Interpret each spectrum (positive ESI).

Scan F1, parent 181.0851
113.9638 = 100; 181.0847 = 54 precursor; 131.9741 = 48; 99.0443 = 46 C5H7O2+ loss of C5H6O; 163.0750 = 45 C10H11O2+ loss of H2O; 95.0495 = 43 C6H7O+ loss of C4H6O2; 135.0803 = 43; 123.0440 = 38 C7H7O2+ loss of C3H6O; 159.9688 = 32; 139.0751 = 21 C8H11O2+ loss of C2H2O
Annotation: Tentative composition C10H13O3+. Confidence 0.67. RT = 0.8 min

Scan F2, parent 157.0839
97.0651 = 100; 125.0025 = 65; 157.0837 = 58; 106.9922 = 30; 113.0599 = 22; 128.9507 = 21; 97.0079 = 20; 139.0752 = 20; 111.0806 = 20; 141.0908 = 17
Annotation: Tentative composition C6H14NaO3+. This spectrum alone may not be enough to confirm it. RT = 0.8 min

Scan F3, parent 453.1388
139.0388 = 100 C7H7O3+; 123.0441 = 54 C7H7O2+; 291.0859 = 33 C15H15O6+; 165.0545 = 23 C9H9O3+; 147.0440 = 14 C9H7O2+; 140.0422 = 8; 292.0905 = 7; 207.0656 = 6 C11H11O4+; 124.0472 = 5; 140.0679 = 4
Annotation: Tentatively Catechin 7-O-glucopyranoside, OCC1OC(Oc2cc(O)c3c(c2)OC(c2ccc(O)c(O)c2)C(O)C3)C(O)C(O)C1O or a related isomer (C21H24O11, [M+H]+). Likely class: Flavonoids. Confidence 0.50. RT = 0.8 min.
Structure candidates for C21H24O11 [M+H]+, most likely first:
- Catechin 7-O-glucopyranoside, OCC1OC(Oc2cc(O)c3c(c2)OC(c2ccc(O)c(O)c2)C(O)C3)C(O)C(O)C1O 0.50
- Catechin-5-O-glucoside, OCC1OC(Oc2cc(O)cc3c2CC(O)C(c2ccc(O)c(O)c2)O3)C(O)C(O)C1O 0.17
- Catechin 4'-O-glucopyranoside, OCC1OC(Oc2ccc(C3Oc4cc(O)cc(O)c4CC3O)cc2O)C(O)C(O)C1O 0.07
- Catechin 3'-glucoside, OCC1OC(Oc2cc(C3Oc4cc(O)cc(O)c4CC3O)ccc2O)C(O)C(O)C1O 0.05
- something else 0.21

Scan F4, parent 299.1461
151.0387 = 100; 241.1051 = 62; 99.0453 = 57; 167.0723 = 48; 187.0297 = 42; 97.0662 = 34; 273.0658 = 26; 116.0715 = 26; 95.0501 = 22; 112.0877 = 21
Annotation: Unassigned. RT = 0.8 min

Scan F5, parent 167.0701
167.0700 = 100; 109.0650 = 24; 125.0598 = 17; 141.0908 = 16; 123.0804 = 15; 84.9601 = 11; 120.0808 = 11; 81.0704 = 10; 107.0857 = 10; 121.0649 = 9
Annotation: Losses from the precursor: C2H2O to 125.0598, CH2O2 to 121.0649, C3H2O3 to 81.0704. Small ions: 125.0598 C7H9O2+, 121.0649 C8H9O+, 109.0650 C7H9O+, 107.0857 C8H11+, 81.0704 C6H9+. RT = 0.9 min

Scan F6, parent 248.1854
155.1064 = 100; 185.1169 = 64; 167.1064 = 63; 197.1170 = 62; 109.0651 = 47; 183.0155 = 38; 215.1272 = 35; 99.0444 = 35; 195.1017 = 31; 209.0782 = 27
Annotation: Ion C12H26NO4+, likely [M+NH4]+ of C12H22O4; structure open. RT = 0.9 min

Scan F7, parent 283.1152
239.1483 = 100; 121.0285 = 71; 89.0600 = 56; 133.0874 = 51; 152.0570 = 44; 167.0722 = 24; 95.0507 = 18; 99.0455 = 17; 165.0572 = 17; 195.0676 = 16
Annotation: Small ions: 89.0600 C4H9O2+. RT = 0.9 min

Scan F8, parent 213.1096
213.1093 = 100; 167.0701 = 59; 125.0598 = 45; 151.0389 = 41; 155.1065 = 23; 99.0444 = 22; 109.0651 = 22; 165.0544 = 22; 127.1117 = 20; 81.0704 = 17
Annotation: Tentative composition C9H18NaO4+. This spectrum alone may not be enough to confirm it. RT = 0.9 min

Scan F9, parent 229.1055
167.0701 = 100 C9H11O3+ loss of C2H6O2; 168.0734 = 12; 169.0859 = 12 C9H13O3+ loss of C2H4O2; 130.1226 = 7; 229.1045 = 7 precursor; 86.0969 = 6; 151.0754 = 6 C9H11O2+ loss of C2H6O3; 116.0708 = 5; 193.0858 = 4 C11H13O3+ loss of 2 H2O; 90.0918 = 4
Annotation: Ion C11H17O5+, likely [M+H]+ of C11H16O5; structure open. Confidence 0.84. RT = 0.9 min

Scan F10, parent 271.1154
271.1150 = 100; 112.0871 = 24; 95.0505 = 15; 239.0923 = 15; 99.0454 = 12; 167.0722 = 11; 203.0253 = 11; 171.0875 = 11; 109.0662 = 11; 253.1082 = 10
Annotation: Small ions: 171.0875 C6H11N4O2+, 112.0871 C5H10N3+. RT = 0.9 min

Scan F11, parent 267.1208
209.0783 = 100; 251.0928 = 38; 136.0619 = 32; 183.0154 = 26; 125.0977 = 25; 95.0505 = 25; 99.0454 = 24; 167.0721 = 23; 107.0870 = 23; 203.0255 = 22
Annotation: Small ions: 136.0619 C5H6N5+. RT = 0.9 min

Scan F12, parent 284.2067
239.1486 = 100 C10H23O6+ loss of C2H7N; 89.0602 = 62 C4H9O2+; 133.0860 = 52 C6H13O3+; 240.1521 = 16; 177.1146 = 7; 239.1259 = 6; 151.0984 = 5; 267.1248 = 4; 152.0586 = 4; 217.0777 = 4
Annotation: Ion C12H30NO6+, likely [M+NH4]+ of C12H26O6; structure open. A better scan would help confirm this. Confidence 0.79. RT = 0.9 min

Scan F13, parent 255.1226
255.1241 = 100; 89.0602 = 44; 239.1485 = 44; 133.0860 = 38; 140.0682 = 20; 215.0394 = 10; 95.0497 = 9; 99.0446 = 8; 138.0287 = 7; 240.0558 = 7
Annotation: Tentative composition C13H19O5+. This ion alone may not settle the call. RT = 0.9 min

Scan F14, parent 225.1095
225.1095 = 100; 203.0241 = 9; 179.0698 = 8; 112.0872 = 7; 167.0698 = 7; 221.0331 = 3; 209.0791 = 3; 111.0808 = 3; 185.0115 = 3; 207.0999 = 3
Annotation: Tentative composition C10H18NaO4+. A better scan would help confirm this. RT = 0.9 min

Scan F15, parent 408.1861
167.0701 = 100 C9H11O3+; 211.0963 = 16 C11H15O4+; 168.0735 = 12; 229.1068 = 10 C11H17O5+; 193.0858 = 6 C11H13O3+; 181.0856 = 3; 212.0999 = 2; 85.0288 = 2; 303.0861 = 2; 230.1137 = 1
Annotation: Tentatively COc1cc(CC(O)CO)cc(OC)c1OC1OC(CO)C(O)C(O)C1O or a related isomer (C17H26O10, [M+NH4]+). Confidence 0.53. RT = 0.9 min.
Structure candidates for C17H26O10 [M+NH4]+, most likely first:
- COc1cc(CC(O)CO)cc(OC)c1OC1OC(CO)C(O)C(O)C1O 0.53
- Todatriol glucoside, COc1cc(CC(O)COC2OC(CO)C(O)C(O)C2O)cc(O)c1OC 0.10
- COc1cc(CC(O)COC2OC(CO)C(O)C(O)C2O)cc(OC)c1O 0.06
- something else 0.31

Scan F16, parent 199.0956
140.0467 = 100 C7H8O3+•; 95.0495 = 40 C6H7O+; 123.0441 = 30 C7H7O2+ loss of C3H8O2; 155.0701 = 28 C8H11O3+ loss of C2H4O; 164.0699 = 14; 139.0753 = 14 C8H11O2+ loss of C2H4O2; 99.0444 = 14 C5H7O2+; 199.0942 = 10 precursor; 171.0853 = 10; 135.0804 = 9
Annotation: Ion C10H15O4+, likely [M+H]+ of C10H14O4; structure open. A better scan would help confirm this. Confidence 0.73. RT = 0.9 min

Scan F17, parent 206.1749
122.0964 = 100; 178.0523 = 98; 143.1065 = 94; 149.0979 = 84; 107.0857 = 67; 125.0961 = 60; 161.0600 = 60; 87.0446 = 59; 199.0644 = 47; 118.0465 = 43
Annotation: Tentative composition C10H24NO3+. Some main peaks are unassigned, so the spectrum may be mixed. RT = 0.9 min

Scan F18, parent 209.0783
209.0783 = 100 precursor; 167.0701 = 90 C9H11O3+ loss of H3NaO; 149.0596 = 31 C9H9O2+ loss of H5NaO2; 118.0464 = 20; 181.0855 = 11; 105.0337 = 9 C7H5O+; 151.0754 = 8 C9H11O2+ loss of H3NaO2; 121.0648 = 8 C8H9O+ loss of CH5NaO3; 99.0445 = 8 C5H7O2+; 109.0650 = 7 C7H9O+
Annotation: Tentative composition C9H14NaO4+. A better scan would help confirm this. Confidence 0.72. RT = 0.9 min

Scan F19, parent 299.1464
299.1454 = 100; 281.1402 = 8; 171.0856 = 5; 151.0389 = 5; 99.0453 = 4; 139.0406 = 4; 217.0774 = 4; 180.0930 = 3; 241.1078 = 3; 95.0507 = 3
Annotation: Tentative composition C13H24NaO6+. A better scan would help confirm this. RT = 1.0 min

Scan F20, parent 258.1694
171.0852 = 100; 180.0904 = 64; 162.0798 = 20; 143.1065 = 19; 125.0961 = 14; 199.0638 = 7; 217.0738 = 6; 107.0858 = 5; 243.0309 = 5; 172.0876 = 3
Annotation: Tentative composition C13H24NO4+. A better scan would help confirm this. Some main peaks are unassigned, so the spectrum may be mixed. RT = 1.0 min

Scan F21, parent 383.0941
383.0944 = 100 precursor; 185.0419 = 19 C6H10NaO5+; 221.0417 = 13 C9H10NaO5+; 140.0681 = 6; 183.0995 = 2 C8H16NaO3+; 252.0767 = 1; 222.0486 = 1; 104.1086 = 1; 85.0298 = 1; 127.0407 = 1
Annotation: Likely COc1cc(C(=O)OC2OC(CO)C(O)C(O)C2O)cc(O)c1OC or a close isomer (C15H20O10, [M+Na]+). Confidence 0.84. RT = 1.0 min.
Structure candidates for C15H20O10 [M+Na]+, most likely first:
- Benzoic acid + 1O, 2MeO, O-Hex, COc1cc(C(=O)OC2OC(CO)C(O)C(O)C2O)cc(OC)c1O 0.11
- Glucosyringic acid, COc1cc(C(=O)O)cc(OC)c1OC1OC(CO)C(O)C(O)C1O 0.10
- COc1cc(C(=O)OC2OC(CO)C(O)C(O)C2O)cc(O)c1OC 0.06
- something else 0.73

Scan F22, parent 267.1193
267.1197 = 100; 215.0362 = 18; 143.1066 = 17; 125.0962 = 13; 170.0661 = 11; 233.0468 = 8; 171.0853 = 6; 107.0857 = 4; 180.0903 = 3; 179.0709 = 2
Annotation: Tentative composition C12H20NaO5+. A better scan would help confirm this. RT = 1.0 min

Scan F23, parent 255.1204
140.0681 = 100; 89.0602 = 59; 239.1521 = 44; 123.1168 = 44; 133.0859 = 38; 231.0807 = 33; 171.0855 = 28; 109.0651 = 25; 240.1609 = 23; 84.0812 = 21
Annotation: Small ions: 133.0859 C6H13O3+, 123.1168 C9H15+, 89.0602 C4H9O2+, 84.0812 C5H10N+. RT = 1.0 min

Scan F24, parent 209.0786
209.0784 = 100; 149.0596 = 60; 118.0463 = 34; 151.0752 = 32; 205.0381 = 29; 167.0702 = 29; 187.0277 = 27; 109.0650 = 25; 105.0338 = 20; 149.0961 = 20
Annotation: Tentative composition C9H14NaO4+. A better scan would help confirm this. RT = 1.0 min

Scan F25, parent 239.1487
89.0602 = 100 C4H9O2+; 133.0859 = 42 C6H13O3+; 239.1479 = 11 precursor; 95.0495 = 5 C6H7O+; 216.0540 = 5; 99.0444 = 5 C5H7O2+; 90.0634 = 5; 181.0493 = 4; 163.0753 = 4; 177.1117 = 4
Annotation: [M+H]+ of C10H22O6; best candidate, uncertain: pentaethylene glycol, OCCOCCOCCOCCOCCO. Likely class: Organooxygen compounds. Confidence 0.52. RT = 1.0 min.
Structure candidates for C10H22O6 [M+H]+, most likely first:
- pentaethylene glycol, OCCOCCOCCOCCOCCO 0.52
- something else 0.48

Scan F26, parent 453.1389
139.0389 = 100 C7H7O3+; 123.0442 = 54 C7H7O2+; 291.0858 = 40 C15H15O6+; 165.0544 = 25 C9H9O3+; 147.0440 = 15 C9H7O2+; 140.0422 = 9; 292.0891 = 7; 207.0649 = 6 C11H11O4+; 151.0388 = 5 C8H7O3+; 163.0410 = 5
Annotation: Tentatively Catechin 7-O-glucopyranoside, OCC1OC(Oc2cc(O)c3c(c2)OC(c2ccc(O)c(O)c2)C(O)C3)C(O)C(O)C1O or a related isomer (C21H24O11, [M+H]+). Likely class: Flavonoids. Confidence 0.50. RT = 1.1 min.
Structure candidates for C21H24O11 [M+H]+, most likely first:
- Catechin 7-O-glucopyranoside, OCC1OC(Oc2cc(O)c3c(c2)OC(c2ccc(O)c(O)c2)C(O)C3)C(O)C(O)C1O 0.50
- Catechin-5-O-glucoside, OCC1OC(Oc2cc(O)cc3c2CC(O)C(c2ccc(O)c(O)c2)O3)C(O)C(O)C1O 0.17
- Catechin 4'-O-glucopyranoside, OCC1OC(Oc2ccc(C3Oc4cc(O)cc(O)c4CC3O)cc2O)C(O)C(O)C1O 0.07
- Catechin 3'-glucoside, OCC1OC(Oc2cc(C3Oc4cc(O)cc(O)c4CC3O)ccc2O)C(O)C(O)C1O 0.05
- something else 0.21

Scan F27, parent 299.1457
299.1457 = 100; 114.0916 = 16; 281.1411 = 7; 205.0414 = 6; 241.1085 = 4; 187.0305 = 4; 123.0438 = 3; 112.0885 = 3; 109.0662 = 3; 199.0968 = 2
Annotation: Tentative composition C13H24NaO6+. A better scan would help confirm this. RT = 1.1 min

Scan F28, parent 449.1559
147.0762 = 100 C5H11N2O3+; 303.0857 = 87 C16H15O6+; 130.0499 = 60 C5H8NO3+; 151.0388 = 34 C8H7O3+; 304.0901 = 19; 84.0449 = 16 C4H6NO+; 123.0442 = 15 C7H7O2+; 147.0460 = 7; 139.0407 = 7; 163.0407 = 7
Annotation: Ion C21H25N2O9+, likely [M+H]+ of C21H24N2O9; structure open. Confidence 0.88. RT = 1.1 min.
Structure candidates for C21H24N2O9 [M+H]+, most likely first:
- NC(=O)CCC(NCc1c(O)cc(O)c2c1OC(c1ccc(O)c(O)c1)C(O)C2)C(=O)O (in silico) 0.15
- something else 0.85

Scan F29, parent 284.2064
239.1486 = 100 C10H23O6+ loss of C2H7N; 89.0602 = 53 C4H9O2+; 133.0860 = 46 C6H13O3+; 267.1607 = 26; 240.1517 = 18; 114.0915 = 17; 112.0883 = 16; 267.1252 = 12; 253.0904 = 9; 99.0454 = 9
Annotation: Ion C12H30NO6+, likely [M+NH4]+ of C12H26O6; structure open. Likely class: Organooxygen compounds. A better scan would help confirm this. Confidence 0.86. RT = 1.1 min.
Structure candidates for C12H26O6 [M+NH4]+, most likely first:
- 3,6,9,12,15-Pentaoxaheptadecan-1-ol, CCOCCOCCOCCOCCOCCO 0.49
- something else 0.51

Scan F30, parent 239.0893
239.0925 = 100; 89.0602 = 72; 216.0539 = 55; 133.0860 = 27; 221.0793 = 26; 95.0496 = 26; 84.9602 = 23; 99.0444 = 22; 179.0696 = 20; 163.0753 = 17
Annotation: Tentative composition C12H15O5+. RT = 1.1 min

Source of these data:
Listed for the study as a whole: Homo sapiens, environmental samples
Mass spectrometer: Orbitrap (Q-Exactive)
Preparation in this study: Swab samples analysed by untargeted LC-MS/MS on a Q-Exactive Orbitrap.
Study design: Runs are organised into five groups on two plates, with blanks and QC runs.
Material: swab
